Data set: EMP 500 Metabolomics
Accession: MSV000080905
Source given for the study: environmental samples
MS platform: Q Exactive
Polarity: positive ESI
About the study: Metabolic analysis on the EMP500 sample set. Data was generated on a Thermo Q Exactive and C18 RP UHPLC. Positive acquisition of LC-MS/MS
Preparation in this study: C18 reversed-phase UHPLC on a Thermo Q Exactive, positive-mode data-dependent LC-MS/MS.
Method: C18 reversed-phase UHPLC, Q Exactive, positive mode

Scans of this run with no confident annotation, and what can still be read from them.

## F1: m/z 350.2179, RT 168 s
88.0759:100 115.0756:73[C6H11O2+] 80.9481:34 69.0338:27[C4H5O+] 87.0442:23[C4H7O2+] 167.1062:23[C10H15O2+] 99.0805:20[C6H11O+] 226.7969:19 57.0388:16 53.9920:13
Tentative composition C16H32NO7+. This scan alone may not settle the call. Estimated probability 0.76.

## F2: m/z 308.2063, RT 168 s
73.0651:100[C4H9O+] 57.0704:11[C4H9+] 80.9482:11 261.1003:7 81.0702:3 74.0969:3 82.9453:3 243.0908:3 102.0911:2
Tentative composition C14H30NO6+. Estimated probability 0.57.

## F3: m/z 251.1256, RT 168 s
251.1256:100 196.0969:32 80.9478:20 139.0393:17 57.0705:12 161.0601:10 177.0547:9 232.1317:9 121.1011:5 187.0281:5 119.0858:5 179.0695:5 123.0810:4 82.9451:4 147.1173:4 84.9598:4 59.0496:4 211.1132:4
Tentative composition C12H20NaO4+. This scan alone may not settle the call.

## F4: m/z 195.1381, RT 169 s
137.0963:100[C9H13O+ loss of C3H6O] 121.1013:84[C9H13+ loss of C3H6O2] 135.0442:48 195.1382:34[precursor] 177.1275:33[C12H17O+ loss of H2O] 149.1327:22[C11H17+ loss of CH2O2] 89.0598:19 58.0656:18 119.0856:17[C9H11+ loss of C3H8O2] 107.0857:15[C8H11+ loss of C4H8O2] 111.0806:14[C7H11O+ loss of C5H8O] 135.1171:14[C10H15+ loss of C2H4O2] 93.0700:14[C7H9+] 109.1013:12[C8H13+ loss of C4H6O2] 85.0650:12[C5H9O+] 113.9637:11 136.0477:9 159.1171:8[C12H15+ loss of 2 H2O]
Ion formula C12H19O2+; adduct and structure open. This scan alone may not settle the call. Estimated probability 0.98.

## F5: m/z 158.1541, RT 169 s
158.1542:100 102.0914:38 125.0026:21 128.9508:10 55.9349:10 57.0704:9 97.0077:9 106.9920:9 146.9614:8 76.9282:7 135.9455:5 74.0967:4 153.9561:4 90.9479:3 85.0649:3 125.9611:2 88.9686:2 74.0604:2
C9H20NO+; most likely C9H19NO as [M+H]+. No structure assigned.

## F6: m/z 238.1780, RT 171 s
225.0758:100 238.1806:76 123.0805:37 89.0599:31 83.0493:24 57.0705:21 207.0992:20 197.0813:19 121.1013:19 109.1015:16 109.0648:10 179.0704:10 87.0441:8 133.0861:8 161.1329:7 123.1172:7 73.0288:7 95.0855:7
Small ions: 89.0599 C4H9O2+, 87.0441 C4H7O2+, 73.0288 C3H5O2+, 57.0705 C4H9+. Often a marker: 89.0599 (polyethylene glycol unit); isomers are possible.

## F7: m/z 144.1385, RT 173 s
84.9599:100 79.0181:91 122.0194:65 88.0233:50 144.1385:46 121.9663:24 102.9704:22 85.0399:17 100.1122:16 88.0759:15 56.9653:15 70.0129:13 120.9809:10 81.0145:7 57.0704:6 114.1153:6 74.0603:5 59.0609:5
C8H18NO+; most likely C8H17NO as [M+H]+. No structure assigned. Some main peaks are unassigned, so the spectrum may be mixed.

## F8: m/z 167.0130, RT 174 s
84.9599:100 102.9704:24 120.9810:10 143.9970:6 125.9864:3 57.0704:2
Likely inorganic or metal-containing ion. Estimated probability 0.80.

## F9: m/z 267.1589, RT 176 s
73.0651:100[C4H9O+] 179.0705:52[C10H11O3+ loss of C5H12O] 177.0913:25[C11H13O2+ loss of C4H10O2] 235.1333:9[C14H19O3+ loss of CH4O] 151.0757:8[C9H11O2+] 180.0775:6 193.0863:6[C11H13O3+ loss of C4H10O] 267.1601:4[precursor] 178.0975:2 73.0289:2 217.1231:2 123.0445:2 161.0606:2
C15H23O4+; most likely C15H22O4 as [M+H]+. No structure assigned. Estimated probability 0.86.
Chance of each structure for C15H22O4 [M+H]+: 0.08 COC(C)(C)CC(O)c1ccc2c(c1)OCCCO2; 0.05 7-(2-methoxypropoxy)-2,2-dimethyl-3,4-dihydrochromen-4-ol, COC(C)COc1ccc2c(c1)OC(C)(C)CC2O; 0.03 COCC(C)Oc1ccc2c(c1)OC(C)(C)CC2O; 0.84 other

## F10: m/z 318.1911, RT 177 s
246.1494:100[C15H20NO2+ loss of H8O4] 167.0708:70[C9H11O3+] 153.0911:68[C9H13O2+] 149.0600:39[C9H9O2+] 241.1075:38[C12H17O5+ loss of C3H11NO] 181.0865:32 209.0810:24 233.1541:23 109.1012:8[C8H13+] 97.0651:7[C6H9O+] 57.0705:7[C4H9+] 237.1842:7 121.1017:7[C9H13+] 165.9736:6 80.9483:6 162.2093:6 128.0693:5 123.1171:5[C9H15+]
Tentative composition C15H28NO6+. Estimated probability 0.63.

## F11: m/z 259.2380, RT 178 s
214.1805:100[C12H24NO2+ loss of C2H7N] 95.0855:48[C7H11+] 161.1328:45 179.1438:38 81.0700:31[C6H9+] 215.0527:31 200.2014:29[C12H26NO+ loss of C2H5NO] 197.1538:24 215.1655:22 121.1017:15[C9H13+] 214.1352:14 213.1314:13 83.0860:12[C6H11+] 133.1018:11[C10H13+] 99.0809:11[C6H11O+] 69.0706:10[C5H9+] 85.0652:10[C5H9O+] 241.1811:9
C14H31N2O2+; most likely C14H30N2O2 as [M+H]+. No structure assigned. This scan alone may not settle the call. Estimated probability 0.75.

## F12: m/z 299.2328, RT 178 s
123.1170:100[C9H15+] 86.0602:68[C4H8NO+] 81.0702:43[C6H9+] 243.0480:34 168.1389:28[C10H18NO+] 238.2165:27[C15H28NO+ loss of CH3NO2] 123.0805:25[C8H11O+] 58.0656:19[C3H8N+] 225.0742:15 197.0417:14 95.0854:13[C7H11+] 153.0910:12[C9H13O2+] 268.1338:12 100.0758:6[C5H10NO+] 67.0545:6[C5H7+] 57.0703:5[C4H9+] 83.0858:5[C6H11+] 255.2416:5
Tentative composition C16H31N2O3+. Another ion of the same compound would help confirm this. Estimated probability 0.80.

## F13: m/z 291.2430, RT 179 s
176.1436:100[C12H18N+] 57.0704:60[C4H9+] 291.2422:30[precursor] 142.1229:20[C8H16NO+] 274.1433:18 133.0650:15[C9H9O+] 134.0968:11[C9H12N+] 235.1808:8[C14H23N2O+ loss of C4H8] 108.0810:8[C7H10N+] 190.1597:7[C13H20N+] 177.1472:6 120.0809:6[C8H10N+] 204.1388:6[C13H18NO+ loss of C5H13N] 80.9481:6 164.1436:5[C11H18N+] 202.1079:5 70.0655:5[C4H8N+] 268.0038:5
Tentative composition C18H31N2O+. Estimated probability 0.60.

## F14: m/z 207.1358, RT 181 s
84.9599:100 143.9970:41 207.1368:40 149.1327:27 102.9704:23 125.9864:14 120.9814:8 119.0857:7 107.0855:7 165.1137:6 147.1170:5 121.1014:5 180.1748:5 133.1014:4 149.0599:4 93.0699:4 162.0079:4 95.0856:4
Ion formula C11H20NaO2+; adduct and structure open. Another ion of the same compound would help confirm this. Some main peaks are unassigned, so the spectrum may be mixed.

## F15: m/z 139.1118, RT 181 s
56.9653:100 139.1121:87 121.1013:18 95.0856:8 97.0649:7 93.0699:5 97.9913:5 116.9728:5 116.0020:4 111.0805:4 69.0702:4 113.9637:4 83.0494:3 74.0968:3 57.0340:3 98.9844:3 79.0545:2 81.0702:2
Ion formula C9H15O+; adduct and structure open.

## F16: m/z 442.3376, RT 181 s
59.0496:100[C3H7O+] 117.0911:44[C6H13O2+] 175.1330:14[C9H19O3+] 57.0340:9[C3H5O+] 89.0598:8[C4H9O2+] 102.0914:7 233.1758:6[C12H25O4+] 115.0755:6[C6H11O2+] 133.0865:4[C6H13O3+] 123.1174:4[C9H15+] 425.3122:4 87.0445:3 201.1312:3 202.1081:3 99.0810:3
[M+NH4]+ of C21H44O8, probably PPG (7), CC(O)COC(C)COC(C)COC(C)COC(C)COC(C)COC(C)CO. Estimated probability 0.84.
Chance of each structure for C21H44O8 [M+NH4]+: 0.84 PPG (7), CC(O)COC(C)COC(C)COC(C)COC(C)COC(C)COC(C)CO; 0.03 CC(O)COCC(C)OCC(C)OCC(C)OCC(C)OCC(C)OCC(C)O; 0.13 other

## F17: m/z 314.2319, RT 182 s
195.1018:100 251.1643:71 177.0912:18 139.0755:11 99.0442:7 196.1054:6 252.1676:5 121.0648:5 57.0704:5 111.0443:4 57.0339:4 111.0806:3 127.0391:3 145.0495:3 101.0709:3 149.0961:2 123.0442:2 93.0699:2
Tentative composition C17H32NO4+. This scan alone may not settle the call. Some main peaks are unassigned, so the spectrum may be mixed.

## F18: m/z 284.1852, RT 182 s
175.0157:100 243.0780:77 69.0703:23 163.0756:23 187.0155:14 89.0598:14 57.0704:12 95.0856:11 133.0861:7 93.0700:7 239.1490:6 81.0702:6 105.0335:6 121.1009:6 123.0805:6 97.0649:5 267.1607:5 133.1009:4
Ion formula C15H26NO4+; adduct and structure open. This scan alone may not settle the call. Some main peaks are unassigned, so the spectrum may be mixed.

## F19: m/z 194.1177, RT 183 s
194.1178:100[precursor] 135.0442:54[C8H7O2+ loss of C3H9N] 58.0656:18[C3H8N+] 57.0340:7[C3H5O+] 177.0910:6[C11H13O2+ loss of NH3] 111.0807:4[C7H11O+ loss of C4H5NO] 89.0599:3 121.0650:3[C8H9O+ loss of C3H7NO] 93.0699:3[C7H9+] 117.0566:3 107.0492:3[C7H7O+ loss of C4H9NO] 139.0758:2[C8H11O2+ loss of C3H5N] 123.0439:2[C7H7O2+ loss of C4H9N] 136.0477:2 107.0855:2 56.9653:2 149.0961:1 121.1012:1
C11H16NO2+; most likely C11H16NO2 as [M]+. No structure assigned. Estimated probability 0.83.
Chance of each structure for C11H16NO2 [M]+: 0.56 (4-carboxyphenyl)methyl-trimethylazanium, C[N+](C)(C)Cc1ccc(C(=O)O)cc1; 0.06 (3-carboxyphenyl)methyl-trimethylazanium, C[N+](C)(C)Cc1cccc(C(=O)O)c1; 0.38 other

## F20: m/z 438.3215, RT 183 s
438.3232:100[precursor] 338.2330:77[C19H32NO4+] 298.2011:32[C16H28NO4+] 80.9482:9 419.3475:7 89.0599:6 57.0705:5[C4H9+] 60.0843:5
Ion formula C25H44NO5+; adduct and structure open. This scan alone may not settle the call. Estimated probability 0.91.

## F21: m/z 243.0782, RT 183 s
175.0157:100[C6H8O4P+ loss of C5H8] 243.0782:24[precursor] 69.0702:21[C5H9+] 187.0156:13[C7H8O4P+ loss of C4H8] 201.0311:5[C8H10O4P+ loss of C3H6] 176.0190:3 95.0492:2
C11H16O4P+; most likely C11H15O4P as [M+H]+. No structure assigned. Estimated probability 0.78.
Chance of each structure for C11H15O4P [M+H]+: 0.49 CC1(C)COP(=O)(Oc2ccccc2)OC1; 0.08 CC1(C)CCOP(=O)(Oc2ccccc2)O1; 0.03 CC1CC(C)OP(=O)(Oc2ccccc2)O1; 0.40 other

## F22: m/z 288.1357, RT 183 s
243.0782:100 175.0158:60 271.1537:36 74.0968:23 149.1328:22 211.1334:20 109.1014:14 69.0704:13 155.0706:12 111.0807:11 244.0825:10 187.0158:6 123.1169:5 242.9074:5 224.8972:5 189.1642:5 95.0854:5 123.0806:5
Mass differences fit C2H7N to 243.0782. Small ions: 155.0706 C8H11O3+, 149.1328 C11H17+, 123.1169 C9H15+, 111.0807 C7H11O+, 109.1014 C8H13+, 74.0968 C4H12N+, 69.0704 C5H9+.

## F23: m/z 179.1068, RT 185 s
105.0335:100[C7H5O+ loss of C4H10O] 123.1169:79[C9H15+ loss of C2O2] 135.1170:64[C10H15+ loss of CO2] 179.1066:60[precursor] 56.9653:55 133.1012:45[C10H13+ loss of CH2O2] 73.0287:35[C3H5O2+] 81.0700:35[C6H9+ loss of C5H6O2] 119.0492:30[C8H7O+ loss of C3H8O] 119.0857:30[C9H11+ loss of C2H4O2] 97.9914:23 116.0018:20 107.0855:19[C8H11+ loss of C3H4O2] 137.0966:19[C9H13O+ loss of C2H2O] 105.0701:19[C8H9+ loss of C3H6O2] 121.1011:14[C9H13+ loss of C2H2O2] 91.0545:14[C7H7+ loss of C4H8O2] 57.0703:13[C4H9+]
C11H15O2+; most likely C11H14O2 as [M+H]+. No structure assigned. Estimated probability 0.81.

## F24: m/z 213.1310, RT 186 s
213.1309:100[precursor] 163.1482:15[C12H19+ loss of H2OS] 81.0701:11[C6H9+] 95.0855:11[C7H11+] 149.9406:11 121.1013:7[C9H13+ loss of C3H8OS] 107.0858:5[C8H11+] 93.0701:4[C7H9+] 131.9300:4 137.1328:4[C10H17+ loss of C2H4OS] 77.0059:3[C2H5OS+] 155.1070:3 161.1328:3[C12H17+ loss of H4OS] 135.1169:3[C10H15+ loss of C2H6OS] 69.0702:3[C5H9+] 57.0704:3[C4H9+] 109.1012:3[C8H13+] 67.0546:3[C5H7+]
C12H21OS+; most likely C12H20OS as [M+H]+. No structure assigned. This scan alone may not settle the call. Estimated probability 0.71.

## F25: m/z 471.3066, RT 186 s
102.0914:100[C5H12NO+] 471.3070:25[precursor] 123.1169:17[C9H15+] 81.0701:5[C6H9+] 128.1071:4[C7H14NO+] 62.0605:4 84.0809:3 184.1697:3 103.0948:2 302.1955:2
Tentative composition C24H43N2O7+. Estimated probability 0.80.
